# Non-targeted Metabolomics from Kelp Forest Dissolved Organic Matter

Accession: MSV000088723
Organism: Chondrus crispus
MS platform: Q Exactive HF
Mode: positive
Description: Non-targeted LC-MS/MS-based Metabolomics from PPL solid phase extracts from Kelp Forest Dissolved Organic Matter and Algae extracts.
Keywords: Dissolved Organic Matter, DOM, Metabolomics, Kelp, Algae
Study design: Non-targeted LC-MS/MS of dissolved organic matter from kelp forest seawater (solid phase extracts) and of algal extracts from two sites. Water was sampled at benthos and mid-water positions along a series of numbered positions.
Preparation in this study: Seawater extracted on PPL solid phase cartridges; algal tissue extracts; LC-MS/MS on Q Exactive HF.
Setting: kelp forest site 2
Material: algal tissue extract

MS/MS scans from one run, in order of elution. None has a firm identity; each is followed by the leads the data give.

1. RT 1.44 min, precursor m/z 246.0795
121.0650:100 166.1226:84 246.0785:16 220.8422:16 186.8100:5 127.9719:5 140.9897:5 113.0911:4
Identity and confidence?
Likely formula C10H15NO4S ([M+H]+, ion C10H16NO4S+). (p = 0.87).
Peak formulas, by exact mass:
  m/z 121.0650 C8H9O+
  m/z 166.1226 C10H16NO+ loss of SO3
  m/z 246.0785 C10H16NO4S+ (precursor)

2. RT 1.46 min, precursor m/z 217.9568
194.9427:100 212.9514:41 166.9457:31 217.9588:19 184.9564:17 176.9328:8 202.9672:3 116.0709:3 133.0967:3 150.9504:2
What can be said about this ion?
Reads as inorganic or metal-containing ion. (p = 0.80)

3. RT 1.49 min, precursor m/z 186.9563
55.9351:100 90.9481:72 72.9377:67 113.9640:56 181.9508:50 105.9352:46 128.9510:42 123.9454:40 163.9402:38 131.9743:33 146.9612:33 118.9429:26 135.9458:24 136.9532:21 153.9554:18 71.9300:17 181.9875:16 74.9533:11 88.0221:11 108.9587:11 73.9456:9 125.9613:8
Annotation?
Reads as inorganic or metal-containing ion. (p = 0.80)

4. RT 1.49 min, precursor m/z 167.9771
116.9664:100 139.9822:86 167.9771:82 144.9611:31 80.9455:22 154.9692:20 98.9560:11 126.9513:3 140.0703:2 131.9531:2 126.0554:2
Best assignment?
Reads as inorganic or metal-containing ion. (p = 0.80)

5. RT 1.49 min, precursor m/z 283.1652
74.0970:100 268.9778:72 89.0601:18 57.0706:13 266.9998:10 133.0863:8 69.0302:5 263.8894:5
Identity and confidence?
Ion formula probably C14H23N2O4+. Another ion of the same compound would help confirm this. (p = 0.74).
Peak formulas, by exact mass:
  m/z 57.0706 C4H9+
  m/z 74.0970 C4H12N+

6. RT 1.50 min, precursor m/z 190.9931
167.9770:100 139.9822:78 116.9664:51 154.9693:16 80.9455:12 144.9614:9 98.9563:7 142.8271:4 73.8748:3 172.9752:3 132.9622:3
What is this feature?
Reads as inorganic or metal-containing ion. (p = 0.80)

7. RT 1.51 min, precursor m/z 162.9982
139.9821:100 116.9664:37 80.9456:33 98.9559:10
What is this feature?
Reads as inorganic or metal-containing ion. (p = 0.80)

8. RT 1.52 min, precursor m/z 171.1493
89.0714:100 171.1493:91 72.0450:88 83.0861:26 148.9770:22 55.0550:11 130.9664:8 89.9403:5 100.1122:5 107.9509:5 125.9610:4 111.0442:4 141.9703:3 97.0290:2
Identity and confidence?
Likely formula C9H18N2O ([M+H]+, ion C9H19N2O+). (p = 0.89).
Peak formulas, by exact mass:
  m/z 55.0550 C4H7+
  m/z 72.0450 C3H6NO+ loss of C6H13N
  m/z 83.0861 C6H11+ loss of C3H8N2O
  m/z 89.0714 C3H9N2O+ loss of C6H10
  m/z 100.1122 C6H14N+ loss of C3H5NO
  m/z 171.1493 C9H19N2O+ (precursor)
Chance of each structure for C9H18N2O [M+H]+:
  0.14 3-Cyclohexyl-1,1-dimethylurea, CN(C)C(=O)NC1CCCCC1
  0.86 other
